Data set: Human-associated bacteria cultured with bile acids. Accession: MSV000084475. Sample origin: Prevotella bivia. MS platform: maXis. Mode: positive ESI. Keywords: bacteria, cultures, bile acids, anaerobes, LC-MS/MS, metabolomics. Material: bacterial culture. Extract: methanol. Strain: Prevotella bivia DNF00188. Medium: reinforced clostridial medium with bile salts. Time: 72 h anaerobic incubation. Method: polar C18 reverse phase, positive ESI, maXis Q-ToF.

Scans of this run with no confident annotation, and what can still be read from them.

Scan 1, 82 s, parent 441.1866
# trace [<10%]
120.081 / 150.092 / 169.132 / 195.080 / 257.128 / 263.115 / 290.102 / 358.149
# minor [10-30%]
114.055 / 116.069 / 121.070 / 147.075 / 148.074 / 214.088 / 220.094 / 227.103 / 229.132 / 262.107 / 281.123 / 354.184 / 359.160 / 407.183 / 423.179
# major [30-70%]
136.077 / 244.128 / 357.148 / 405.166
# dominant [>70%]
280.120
Likely formula C20H28N2O9 ([M+H]+, ion C20H29N2O9+). Likely class: Carboxylic acids and derivatives. Estimated probability 0.89.
Peaks:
  m/z 114.055 C5H8NO2+
  m/z 120.081 C8H10N+
  m/z 136.077 C8H10NO+
  m/z 150.092 C9H12NO+
  m/z 195.080 C14H11O+
  m/z 227.103 C10H15N2O4+
  m/z 229.132 C14H17N2O+
  m/z 257.128 C15H17N2O2+
  m/z 262.107 C14H16NO4+
  m/z 280.120 C17H16N2O2+•
  m/z 290.102 C15H16NO5+
  m/z 359.160 C19H23N2O5+
  m/z 405.166 C20H25N2O7+
Possible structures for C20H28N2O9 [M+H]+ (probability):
  O=C(CNC(Cc1ccc(O)cc1)C(=O)N1CCCC1C(=O)O)C(O)C(O)C(O)CO (in silico): 0.07
  O=C(O)C1CCCN1C(=O)C(Cc1ccc(O)cc1)NCC1(O)OC(CO)C(O)C1O (in silico): 0.06
  something else: 0.87

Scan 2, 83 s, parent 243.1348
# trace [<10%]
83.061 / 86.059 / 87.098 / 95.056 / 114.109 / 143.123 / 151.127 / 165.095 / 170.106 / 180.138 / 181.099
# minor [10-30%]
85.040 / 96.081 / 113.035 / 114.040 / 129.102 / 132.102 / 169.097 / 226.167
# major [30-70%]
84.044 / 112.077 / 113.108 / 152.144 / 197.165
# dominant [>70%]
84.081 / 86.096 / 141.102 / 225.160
Likely formula C11H18N2O4 ([M+H]+, ion C11H19N2O4+). Likely class: Carboxylic acids and derivatives. Estimated probability 0.88.
Peaks:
  m/z 83.061 C4H7N2+
  m/z 84.044 C4H6NO+
  m/z 84.081 C5H10N+
  m/z 85.040 C3H5N2O+
  m/z 86.059 C4H8NO+
  m/z 86.096 C5H12N+
  m/z 96.081 C6H10N+
  m/z 112.077 C6H10NO+
  m/z 113.035 C4H5N2O2+
  m/z 113.108 C6H13N2+
  m/z 129.102 C6H13N2O+
  m/z 132.102 C6H14NO2+
  m/z 141.102 C7H13N2O+
  m/z 152.144 C10H18N+
  m/z 169.097 C8H13N2O2+

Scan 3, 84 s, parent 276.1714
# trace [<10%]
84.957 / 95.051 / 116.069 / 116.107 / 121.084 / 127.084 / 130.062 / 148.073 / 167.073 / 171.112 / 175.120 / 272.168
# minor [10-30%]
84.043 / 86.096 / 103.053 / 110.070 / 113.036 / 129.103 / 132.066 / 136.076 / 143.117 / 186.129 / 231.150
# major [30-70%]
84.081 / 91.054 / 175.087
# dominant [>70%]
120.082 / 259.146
Ion formula C15H22N3O2+; adduct and structure open. Likely class: Carboxylic acids and derivatives. Estimated probability 1.00.
Peaks:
  m/z 84.081 C5H10N+
  m/z 86.096 C5H12N+
  m/z 91.054 C7H7+
  m/z 116.107 C6H14NO+
  m/z 129.103 C6H13N2O+
  m/z 130.062 C4H8N3O2+
  m/z 136.076 C8H10NO+
  m/z 143.117 C7H15N2O+
  m/z 171.112 C8H15N2O2+
  m/z 175.087 C10H11N2O+
  m/z 186.129 C13H16N+
  m/z 231.150 C14H19N2O+
  m/z 259.146 C15H19N2O2+
Possible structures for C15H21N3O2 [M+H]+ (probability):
  3-(4-aminobutyl)-6-benzylpiperazine-2,5-dione, NCCCCC1NC(=O)C(Cc2ccccc2)NC1=O: 0.41
  something else: 0.59

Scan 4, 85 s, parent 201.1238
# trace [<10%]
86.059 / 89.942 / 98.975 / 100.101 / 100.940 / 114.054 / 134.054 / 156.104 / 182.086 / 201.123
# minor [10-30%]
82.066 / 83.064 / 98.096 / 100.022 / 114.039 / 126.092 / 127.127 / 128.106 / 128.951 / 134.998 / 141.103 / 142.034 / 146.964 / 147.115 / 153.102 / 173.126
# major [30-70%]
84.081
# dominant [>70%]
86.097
Best ion formula, uncertain: C9H17N2O3+. Likely class: Carboxylic acids and derivatives. Estimated probability 0.88.
Peaks:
  m/z 82.066 C5H8N+
  m/z 84.081 C5H10N+
  m/z 86.059 C4H8NO+
  m/z 86.097 C5H12N+
  m/z 98.096 C6H12N+
  m/z 128.106 C7H14NO+
  m/z 141.103 C7H13N2O+
  m/z 153.102 C8H13N2O+
  m/z 201.123 C9H17N2O3+ (precursor)
Possible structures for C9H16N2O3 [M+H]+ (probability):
  CC(C)CC1N=C(O)C(CO)N=C1O: 0.06
  Cyclo-(Ile-Ser), CCC(C)C1NC(=O)C(CO)NC1=O: 0.04
  something else: 0.90

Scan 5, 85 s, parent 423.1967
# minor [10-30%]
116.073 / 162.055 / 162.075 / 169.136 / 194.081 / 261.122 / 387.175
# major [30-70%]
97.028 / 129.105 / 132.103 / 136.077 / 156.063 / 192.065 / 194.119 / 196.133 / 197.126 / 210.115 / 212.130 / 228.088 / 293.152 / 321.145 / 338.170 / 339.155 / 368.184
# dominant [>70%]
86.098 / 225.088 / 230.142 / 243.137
Likely formula C17H30N2O10 ([M+H]+, ion C17H31N2O10+). This scan alone may not settle the call. Estimated probability 0.72.
Peaks:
  m/z 97.028 C5H5O2+
  m/z 132.103 C6H14NO2+
  m/z 162.055 C9H8NO2+
  m/z 162.075 C6H12NO4+
  m/z 192.065 C10H10NO3+
  m/z 194.081 C10H12NO3+
  m/z 196.133 C11H18NO2+
  m/z 210.115 C14H14N2+•
  m/z 212.130 C14H16N2+•
  m/z 225.088 C10H13N2O4+
  m/z 228.088 C10H14NO5+
  m/z 230.142 C14H18N2O+•
  m/z 243.137 C16H19O2+
  m/z 261.122 C14H17N2O3+
  m/z 321.145 C16H21N2O5+
  m/z 339.155 C16H23N2O6+
  m/z 387.175 C17H27N2O8+

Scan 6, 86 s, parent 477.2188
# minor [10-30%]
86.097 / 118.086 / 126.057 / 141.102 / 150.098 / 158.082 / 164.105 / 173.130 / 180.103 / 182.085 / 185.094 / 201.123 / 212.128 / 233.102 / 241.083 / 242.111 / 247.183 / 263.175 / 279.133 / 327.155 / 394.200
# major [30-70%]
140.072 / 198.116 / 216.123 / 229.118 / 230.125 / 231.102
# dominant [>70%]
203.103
Likely formula C19H32N4O10 ([M+H]+, ion C19H33N4O10+). This scan alone may not settle the call. Estimated probability 0.88.
Peaks:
  m/z 86.097 C5H12N+
  m/z 118.086 C5H12NO2+
  m/z 141.102 C7H13N2O+
  m/z 158.082 C7H12NO3+
  m/z 164.105 C8H12N4+•
  m/z 182.085 C12H10N2+•
  m/z 185.094 C11H11N3+•
  m/z 201.123 C9H17N2O3+
  m/z 203.103 C8H15N2O4+
  m/z 212.128 C11H18NO3+
  m/z 216.123 C10H18NO4+
  m/z 229.118 C10H17N2O4+
  m/z 231.102 C14H15O3+
  m/z 233.102 C10H17O6+
  m/z 241.083 C10H13N2O5+
  m/z 263.175 C15H23N2O2+
  m/z 279.133 C14H19N2O4+
  m/z 327.155 C15H23N2O6+

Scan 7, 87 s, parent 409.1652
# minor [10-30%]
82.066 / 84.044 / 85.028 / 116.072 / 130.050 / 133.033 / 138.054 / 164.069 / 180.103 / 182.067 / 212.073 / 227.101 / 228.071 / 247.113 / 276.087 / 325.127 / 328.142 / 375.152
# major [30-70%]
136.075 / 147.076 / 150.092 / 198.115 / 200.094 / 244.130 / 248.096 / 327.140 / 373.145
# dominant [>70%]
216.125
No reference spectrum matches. Formula: undetermined. Losses from the precursor: 2 H2O to 373.145, C6H10O5 to 247.113. By mass alone: 150.092 C9H12NO+, 147.076 C5H11N2O3+, 130.050 C5H8NO3+, 85.028 C4H5O2+, 84.044 C4H6NO+, 82.066 C5H8N+.

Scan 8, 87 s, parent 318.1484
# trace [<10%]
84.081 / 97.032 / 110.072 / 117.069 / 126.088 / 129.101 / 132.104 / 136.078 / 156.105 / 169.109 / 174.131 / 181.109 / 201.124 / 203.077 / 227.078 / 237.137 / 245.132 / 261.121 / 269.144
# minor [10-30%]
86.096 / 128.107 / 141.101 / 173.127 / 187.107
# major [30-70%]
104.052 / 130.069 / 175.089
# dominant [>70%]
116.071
Best ion formula, uncertain: C13H24N3O4S+. Estimated probability 0.68.
Peaks:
  m/z 84.081 C5H10N+
  m/z 86.096 C5H12N+
  m/z 104.052 C4H10NS+
  m/z 110.072 C5H8N3+
  m/z 116.071 C5H10NO2+
  m/z 117.069 C9H9+
  m/z 128.107 C7H14NO+
  m/z 130.069 C6H12NS+
  m/z 136.078 C5H14NOS+
  m/z 174.131 C9H20NS+
  m/z 187.107 C8H15N2O3+
  m/z 201.124 C9H17N2O3+
  m/z 245.132 C11H21N2O2S+
Possible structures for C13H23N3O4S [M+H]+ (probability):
  Met-Ala-Pro, CSCCC(N)C(=O)NC(C)C(=O)N1CCCC1C(=O)O: 0.30
  Ala-Met-Pro, CSCCC(NC(=O)C(C)N)C(=O)N1CCCC1C(=O)O: 0.08
  Cys-Val-Pro, CC(C)C(NC(=O)C(N)CS)C(=O)N1CCCC1C(=O)O: 0.05
  Val-Cys-Pro, CC(C)C(N)C(=O)NC(CS)C(=O)N1CCCC1C(=O)O: 0.04
  something else: 0.53

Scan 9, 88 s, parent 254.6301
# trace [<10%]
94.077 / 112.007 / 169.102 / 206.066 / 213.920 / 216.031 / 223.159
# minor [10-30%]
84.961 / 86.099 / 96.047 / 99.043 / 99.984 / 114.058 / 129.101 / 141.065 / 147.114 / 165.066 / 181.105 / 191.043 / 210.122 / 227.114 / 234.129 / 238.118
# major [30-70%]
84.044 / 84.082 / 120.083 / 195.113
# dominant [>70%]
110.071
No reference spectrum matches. Formula: undetermined.

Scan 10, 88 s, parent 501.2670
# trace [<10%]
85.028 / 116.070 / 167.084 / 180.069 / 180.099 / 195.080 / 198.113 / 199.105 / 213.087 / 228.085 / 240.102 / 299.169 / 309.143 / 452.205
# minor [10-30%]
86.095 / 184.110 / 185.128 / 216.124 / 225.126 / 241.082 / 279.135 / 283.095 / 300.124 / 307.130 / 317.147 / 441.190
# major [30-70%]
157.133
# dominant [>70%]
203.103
Likely formula C21H36N6O8 ([M+H]+, ion C21H37N6O8+). Likely class: Polypeptides. Estimated probability 0.90.
Peaks:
  m/z 85.028 C4H5O2+
  m/z 86.095 C5H12N+
  m/z 116.070 C5H10NO2+
  m/z 157.133 C8H17N2O+
  m/z 185.128 C9H17N2O2+
  m/z 195.080 C14H11O+
  m/z 198.113 C10H16NO3+
  m/z 199.105 C4H15N4O5+
  m/z 216.124 C11H14N5+
  m/z 240.102 C15H14NO2+
  m/z 279.135 C14H19N2O4+
  m/z 307.130 C15H19N2O5+

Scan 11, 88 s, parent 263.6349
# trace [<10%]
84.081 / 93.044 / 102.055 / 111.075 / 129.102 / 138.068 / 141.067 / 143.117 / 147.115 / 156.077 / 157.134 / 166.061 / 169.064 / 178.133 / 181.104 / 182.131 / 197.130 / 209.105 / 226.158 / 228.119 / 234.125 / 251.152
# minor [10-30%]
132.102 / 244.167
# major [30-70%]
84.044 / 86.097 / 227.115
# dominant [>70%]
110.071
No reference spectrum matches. Formula: undetermined.

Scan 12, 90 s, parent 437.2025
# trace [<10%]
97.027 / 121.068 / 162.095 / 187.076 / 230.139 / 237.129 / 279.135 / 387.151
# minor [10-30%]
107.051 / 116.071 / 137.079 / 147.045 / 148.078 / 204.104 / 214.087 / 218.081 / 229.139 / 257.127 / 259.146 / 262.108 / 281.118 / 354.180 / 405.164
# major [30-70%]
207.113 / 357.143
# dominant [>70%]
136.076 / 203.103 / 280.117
Likely formula C20H28N4O7 ([M+H]+, ion C20H29N4O7+). Estimated probability 0.78.
Peaks:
  m/z 116.071 C5H10NO2+
  m/z 136.076 C8H10NO+
  m/z 147.045 C9H7O2+
  m/z 187.076 C12H11O2+
  m/z 203.103 C8H15N2O4+
  m/z 207.113 C11H15N2O2+
  m/z 214.087 C13H12NO2+
  m/z 218.081 C12H12NO3+
  m/z 230.139 C11H20NO4+
  m/z 257.127 C15H17N2O2+
  m/z 259.146 C15H19N2O2+
  m/z 262.108 C14H16NO4+
  m/z 279.135 C14H19N2O4+
  m/z 280.117 C14H18NO5+
  m/z 357.143 C19H21N2O5+

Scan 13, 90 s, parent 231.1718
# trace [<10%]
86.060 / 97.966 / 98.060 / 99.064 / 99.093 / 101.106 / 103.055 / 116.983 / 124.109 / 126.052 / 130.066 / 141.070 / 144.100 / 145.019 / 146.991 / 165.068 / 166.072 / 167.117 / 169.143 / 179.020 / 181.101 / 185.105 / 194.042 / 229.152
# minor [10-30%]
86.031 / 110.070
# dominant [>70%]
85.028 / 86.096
Likely formula C11H22N2O3 ([M+H]+, ion C11H23N2O3+). Likely class: Carboxylic acids and derivatives. This scan alone may not settle the call. Estimated probability 0.75.
Peaks:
  m/z 85.028 C4H5O2+
  m/z 86.096 C5H12N+
  m/z 98.060 C5H8NO+
  m/z 103.055 C8H7+
  m/z 167.117 C9H15N2O+

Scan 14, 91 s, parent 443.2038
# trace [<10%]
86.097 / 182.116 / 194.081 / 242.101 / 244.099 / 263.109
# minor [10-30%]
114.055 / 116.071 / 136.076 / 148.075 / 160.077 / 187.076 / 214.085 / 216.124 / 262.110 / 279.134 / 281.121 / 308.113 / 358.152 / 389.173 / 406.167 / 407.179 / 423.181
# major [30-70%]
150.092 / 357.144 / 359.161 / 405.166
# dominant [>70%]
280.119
Likely formula C20H30N2O9 ([M+H]+, ion C20H31N2O9+). Estimated probability 0.71.
Peaks:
  m/z 86.097 C5H12N+
  m/z 114.055 C5H8NO2+
  m/z 116.071 C5H10NO2+
  m/z 136.076 C8H10NO+
  m/z 148.075 C9H10NO+
  m/z 150.092 C9H12NO+
  m/z 187.076 C12H11O2+
  m/z 194.081 C10H12NO3+
  m/z 214.085 C13H12NO2+
  m/z 216.124 C13H16N2O+•
  m/z 242.101 C11H16NO5+
  m/z 262.110 C17H14N2O+•
  m/z 279.134 C14H19N2O4+
  m/z 280.119 C14H18NO5+
  m/z 308.113 C15H18NO6+
  m/z 357.144 C19H21N2O5+
  m/z 359.161 C19H23N2O5+
  m/z 407.179 C20H27N2O7+
Possible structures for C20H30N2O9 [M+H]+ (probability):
  CC(C)C(NC(=O)C(Cc1ccc(O)cc1)NCC(=O)C(O)C(O)C(O)CO)C(=O)O (in silico): 0.06
  CC(C)C(NC(=O)C(Cc1ccc(O)cc1)NCC1(O)OC(CO)C(O)C1O)C(=O)O (in silico): 0.05
  something else: 0.89

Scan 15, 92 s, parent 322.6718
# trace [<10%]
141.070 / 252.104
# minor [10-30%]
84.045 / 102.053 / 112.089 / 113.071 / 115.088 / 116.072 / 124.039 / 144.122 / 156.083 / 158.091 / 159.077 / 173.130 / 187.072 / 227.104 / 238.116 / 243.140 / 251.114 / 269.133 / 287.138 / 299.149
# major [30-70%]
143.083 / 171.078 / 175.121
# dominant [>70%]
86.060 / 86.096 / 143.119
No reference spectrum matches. Formula: undetermined. By mass alone: 113.071 C5H9N2O+, 86.096 C5H12N+, 86.060 C4H8NO+, 84.045 C4H6NO+. Possible markers: 86.096 (leucine or isoleucine immonium), 84.045 (glutamate or glutamine fragment).

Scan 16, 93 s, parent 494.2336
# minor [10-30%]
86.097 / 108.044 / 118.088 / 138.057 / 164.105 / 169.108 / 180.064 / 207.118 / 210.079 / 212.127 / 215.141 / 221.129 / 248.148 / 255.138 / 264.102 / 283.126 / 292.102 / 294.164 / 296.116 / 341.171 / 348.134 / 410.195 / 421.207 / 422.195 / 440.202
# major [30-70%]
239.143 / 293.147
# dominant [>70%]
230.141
Likely formula C20H35N3O11 ([M+H]+, ion C20H36N3O11+). This scan alone may not settle the call. Estimated probability 0.70.
Peaks:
  m/z 86.097 C5H12N+
  m/z 108.044 C6H6NO+
  m/z 207.118 C16H15+
  m/z 210.079 C13H10N2O+•
  m/z 212.127 C11H18NO3+
  m/z 215.141 C13H17N3+•
  m/z 221.129 C12H17N2O2+
  m/z 230.141 C14H18N2O+•
  m/z 239.143 C17H19O+
  m/z 248.148 C11H22NO5+
  m/z 255.138 C17H19O2+
  m/z 264.102 C17H14NO2+
  m/z 292.102 C11H18NO8+
  m/z 341.171 C16H25N2O6+
  m/z 421.207 C19H33O10+
  m/z 440.202 C20H30N3O8+

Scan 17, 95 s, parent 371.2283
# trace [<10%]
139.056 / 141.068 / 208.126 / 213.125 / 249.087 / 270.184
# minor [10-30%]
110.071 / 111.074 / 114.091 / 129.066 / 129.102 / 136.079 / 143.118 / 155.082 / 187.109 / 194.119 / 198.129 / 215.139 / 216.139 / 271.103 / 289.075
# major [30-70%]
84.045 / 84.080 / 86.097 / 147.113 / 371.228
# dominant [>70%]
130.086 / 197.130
Ion formula C17H31N4O5+; adduct and structure open. This scan alone may not settle the call. Estimated probability 0.93.
Peaks:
  m/z 84.045 C4H6NO+
  m/z 84.080 C5H10N+
  m/z 86.097 C5H12N+
  m/z 110.071 C5H8N3+
  m/z 114.091 C6H12NO+
  m/z 129.066 C5H9N2O2+
  m/z 129.102 C6H13N2O+
  m/z 130.086 C6H12NO2+
  m/z 143.118 C7H15N2O+
  m/z 147.113 C6H15N2O2+
  m/z 155.082 C7H11N2O2+
  m/z 197.130 C10H17N2O2+
  m/z 198.129 C14H16N+
  m/z 215.139 C10H19N2O3+
  m/z 216.139 C14H18NO+
  m/z 271.103 C10H15N4O5+
  m/z 371.228 C17H31N4O5+ (precursor)

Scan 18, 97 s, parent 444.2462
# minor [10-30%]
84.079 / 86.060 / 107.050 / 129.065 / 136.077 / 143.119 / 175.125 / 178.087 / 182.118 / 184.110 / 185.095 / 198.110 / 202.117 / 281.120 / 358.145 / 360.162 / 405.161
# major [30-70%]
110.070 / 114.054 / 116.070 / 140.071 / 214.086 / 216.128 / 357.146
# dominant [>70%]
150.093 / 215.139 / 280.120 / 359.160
Best ion formula, uncertain: C19H34N5O7+. Estimated probability 0.52.
Peaks:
  m/z 86.060 C4H8NO+
  m/z 116.070 C5H10NO2+
  m/z 129.065 C5H9N2O2+
  m/z 140.071 C7H10NO2+
  m/z 178.087 C10H12NO2+
  m/z 182.118 C10H16NO2+
  m/z 185.095 C11H11N3+•
  m/z 198.110 C8H14N4O2+•
  m/z 202.117 C8H16N3O3+
  m/z 214.086 C13H12NO2+
  m/z 215.139 C10H19N2O3+
  m/z 280.120 C17H16N2O2+•

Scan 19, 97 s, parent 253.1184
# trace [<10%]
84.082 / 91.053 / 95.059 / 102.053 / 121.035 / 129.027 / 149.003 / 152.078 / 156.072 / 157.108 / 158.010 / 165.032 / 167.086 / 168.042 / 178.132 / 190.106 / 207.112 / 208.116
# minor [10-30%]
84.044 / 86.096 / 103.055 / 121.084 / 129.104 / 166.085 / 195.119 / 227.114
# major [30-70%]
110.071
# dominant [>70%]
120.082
Tentatively Ser-phe, NC(CO)C(=O)NC(Cc1ccccc1)C(=O)O or a related isomer (C12H16N2O4, [M+H]+). Likely class: Carboxylic acids and derivatives. Estimated probability 0.58.
Peaks:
  m/z 84.044 C4H6NO+
  m/z 86.096 C5H12N+
  m/z 91.053 C7H7+
  m/z 103.055 C8H7+
  m/z 120.082 C8H10N+
  m/z 207.112 C11H15N2O2+
Possible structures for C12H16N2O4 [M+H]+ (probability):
  Ser-phe, NC(CO)C(=O)NC(Cc1ccccc1)C(=O)O: 0.10
  H-Phe-Ser-OH, NC(Cc1ccccc1)C(=O)NC(CO)C(=O)O: 0.06
  something else: 0.84
